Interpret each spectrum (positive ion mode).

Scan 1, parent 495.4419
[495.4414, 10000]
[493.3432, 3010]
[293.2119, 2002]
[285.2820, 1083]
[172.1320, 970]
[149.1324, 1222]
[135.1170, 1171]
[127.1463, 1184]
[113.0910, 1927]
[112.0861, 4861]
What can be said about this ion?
By mass alone: 149.1324 C11H17+, 135.1170 C10H15+. Formula: undetermined. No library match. Retention 7.8 min.

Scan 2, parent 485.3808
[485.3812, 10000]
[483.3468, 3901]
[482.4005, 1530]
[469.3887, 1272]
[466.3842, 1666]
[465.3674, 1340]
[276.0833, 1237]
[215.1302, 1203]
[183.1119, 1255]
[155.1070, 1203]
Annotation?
Tentative composition C26H54NaO6+. Another ion of the same compound would help confirm this. Much of the strong signal is not assigned to this ion. Retention 8.1 min.

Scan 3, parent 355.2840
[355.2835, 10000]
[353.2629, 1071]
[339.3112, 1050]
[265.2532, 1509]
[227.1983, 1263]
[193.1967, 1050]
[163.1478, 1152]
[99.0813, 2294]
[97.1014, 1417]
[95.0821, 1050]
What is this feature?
Tentative composition C21H39O4+. Retention 7.7 min.

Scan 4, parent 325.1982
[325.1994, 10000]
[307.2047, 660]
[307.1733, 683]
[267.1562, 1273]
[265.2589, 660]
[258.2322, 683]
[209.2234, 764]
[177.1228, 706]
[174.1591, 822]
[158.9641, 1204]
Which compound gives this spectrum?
By mass alone: 174.1591 C8H20N3O+. Formula: undetermined. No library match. Retention 8.9 min.

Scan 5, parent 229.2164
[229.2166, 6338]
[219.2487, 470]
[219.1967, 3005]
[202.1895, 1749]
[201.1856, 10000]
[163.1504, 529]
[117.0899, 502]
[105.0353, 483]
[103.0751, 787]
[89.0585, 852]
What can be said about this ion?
Ion C14H29O2+, likely [M+H]+ of C14H28O2; structure open. A better scan would help confirm this. Confidence 0.92. Retention 7.7 min.
Peaks: 103.0751 = C5H11O2+ | 201.1856 = C12H25O2+ (loss of C2H4) | 229.2166 = precursor
Possible structures for C14H28O2 [M+H]+ (probability): Ethyl dodecanoate, CCCCCCCCCCCC(=O)OCC, p=0.41 | none of these, p=0.59

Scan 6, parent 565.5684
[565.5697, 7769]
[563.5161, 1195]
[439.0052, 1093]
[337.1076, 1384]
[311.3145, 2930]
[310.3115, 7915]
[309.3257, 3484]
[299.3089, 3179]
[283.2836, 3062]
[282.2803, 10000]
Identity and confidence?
Tentative composition C36H73N2O2+. Confidence 0.67. Retention 9.9 min.
Peaks: 282.2803 = C18H36NO+ | 309.3257 = C20H41N2+ | 310.3115 = C20H40NO+ | 565.5697 = precursor
Possible structures for C36H72N2O2 [M+H]+ (probability): N-[2-(hexadecanoylamino)ethyl]octadecanamide, CCCCCCCCCCCCCCCCCC(=O)NCCNC(=O)CCCCCCCCCCCCCCC, p=0.30 | N-[4-(hexadecanoylamino)butyl]hexadecanamide, CCCCCCCCCCCCCCCC(=O)NCCCCNC(=O)CCCCCCCCCCCCCCC, p=0.10 | none of these, p=0.60

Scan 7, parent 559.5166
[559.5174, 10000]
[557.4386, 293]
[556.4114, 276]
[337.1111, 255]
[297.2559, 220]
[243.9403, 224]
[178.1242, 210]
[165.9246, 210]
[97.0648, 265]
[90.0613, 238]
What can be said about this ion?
Ion formula C34H68N2NaO2+; adduct and structure open. Another ion of the same compound would help confirm this. Retention 9.3 min.

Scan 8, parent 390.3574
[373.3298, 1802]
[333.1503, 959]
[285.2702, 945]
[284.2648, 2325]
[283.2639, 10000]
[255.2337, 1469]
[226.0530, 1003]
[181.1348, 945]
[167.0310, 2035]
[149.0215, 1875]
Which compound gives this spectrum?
Losses from the precursor: NH3 to 373.3298. Formula: undetermined. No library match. Retention 8.6 min.

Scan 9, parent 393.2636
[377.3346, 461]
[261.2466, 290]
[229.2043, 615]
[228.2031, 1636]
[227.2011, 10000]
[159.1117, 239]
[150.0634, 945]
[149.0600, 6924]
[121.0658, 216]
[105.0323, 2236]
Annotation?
Tentative composition C23H37O5+. A better scan would help confirm this. Confidence 0.90. Retention 7.8 min.
Peaks: 149.0600 = C9H9O2+ | 227.2011 = C14H27O2+

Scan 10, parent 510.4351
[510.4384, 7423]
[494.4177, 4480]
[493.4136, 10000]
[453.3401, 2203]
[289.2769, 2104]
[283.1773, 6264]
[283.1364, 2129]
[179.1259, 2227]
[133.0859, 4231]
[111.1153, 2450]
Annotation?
Formula: undetermined. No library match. Retention 7.8 min.

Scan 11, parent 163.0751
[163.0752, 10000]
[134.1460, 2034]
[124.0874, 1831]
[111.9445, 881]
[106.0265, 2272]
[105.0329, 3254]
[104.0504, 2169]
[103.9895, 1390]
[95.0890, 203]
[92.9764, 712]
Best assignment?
Tentative composition C10H11O2+. Possibly formed in the source. Retention 8.3 min.

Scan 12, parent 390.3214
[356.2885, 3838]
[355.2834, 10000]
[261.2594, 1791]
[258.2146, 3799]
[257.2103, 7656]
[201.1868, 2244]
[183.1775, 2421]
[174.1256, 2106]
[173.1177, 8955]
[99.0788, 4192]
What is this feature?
Tentative composition C21H44NO5+. Retention 7.7 min.

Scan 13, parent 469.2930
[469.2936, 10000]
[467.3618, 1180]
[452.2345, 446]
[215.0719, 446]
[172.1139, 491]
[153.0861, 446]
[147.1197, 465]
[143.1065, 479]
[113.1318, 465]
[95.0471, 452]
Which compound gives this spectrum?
Ion formula C27H42NaO5+; adduct and structure open. Another ion of the same compound would help confirm this. Retention 8.5 min.

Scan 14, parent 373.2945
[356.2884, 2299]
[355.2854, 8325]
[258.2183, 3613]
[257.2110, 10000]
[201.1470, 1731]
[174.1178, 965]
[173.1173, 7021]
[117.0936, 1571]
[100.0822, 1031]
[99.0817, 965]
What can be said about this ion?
Ion C21H41O5+, likely [M+H]+ of C21H40O5; structure open. Confidence 1.00. Retention 7.7 min.
Peaks: 173.1173 = C9H17O3+ | 257.2110 = C15H29O3+ | 355.2854 = C21H39O4+ (loss of H2O)

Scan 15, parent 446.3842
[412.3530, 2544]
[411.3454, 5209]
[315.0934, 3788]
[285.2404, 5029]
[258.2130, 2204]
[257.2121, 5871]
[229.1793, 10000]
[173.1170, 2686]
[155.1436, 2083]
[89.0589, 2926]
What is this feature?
Ion C25H52NO5+, likely [M+NH4]+ of C25H48O5; structure open. Confidence 0.80. Retention 8.7 min.
Peaks: 155.1436 = C10H19O+ | 173.1170 = C9H17O3+ | 229.1793 = C13H25O3+ | 257.2121 = C15H29O3+ | 411.3454 = C25H47O4+ (loss of H2O + NH3)

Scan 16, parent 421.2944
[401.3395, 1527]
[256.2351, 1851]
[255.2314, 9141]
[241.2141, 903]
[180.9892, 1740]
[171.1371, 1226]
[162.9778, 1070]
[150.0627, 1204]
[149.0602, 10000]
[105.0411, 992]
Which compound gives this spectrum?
Tentative composition C25H41O5+. A better scan would help confirm this. Confidence 0.76. Retention 8.3 min.
Peaks: 149.0602 = C9H9O2+ | 171.1371 = C10H19O2+ | 255.2314 = C16H31O2+

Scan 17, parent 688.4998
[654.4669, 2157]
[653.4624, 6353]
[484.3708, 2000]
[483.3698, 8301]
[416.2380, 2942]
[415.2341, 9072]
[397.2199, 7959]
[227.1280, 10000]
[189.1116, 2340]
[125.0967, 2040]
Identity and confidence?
Tentative composition C37H70NO10+. Retention 8.3 min.
Peaks: 125.0967 = C8H13O+ | 189.1116 = C9H17O4+ | 227.1280 = C12H19O4+ | 415.2341 = C21H35O8+ | 483.3698 = C28H51O6+ | 653.4624 = C37H65O9+ (loss of H2O + NH3)

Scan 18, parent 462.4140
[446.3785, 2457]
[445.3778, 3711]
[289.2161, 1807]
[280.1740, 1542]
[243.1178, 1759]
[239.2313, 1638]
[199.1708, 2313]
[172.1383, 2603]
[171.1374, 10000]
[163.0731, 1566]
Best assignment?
Formula: undetermined. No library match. Retention 8.9 min.

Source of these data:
Source: Homo sapiens
Acquired on: maXis
Preparation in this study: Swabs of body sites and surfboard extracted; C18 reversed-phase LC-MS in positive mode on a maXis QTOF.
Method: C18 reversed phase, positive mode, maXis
Material: skin swab: Head
Dataset: Surferbiome Ireland
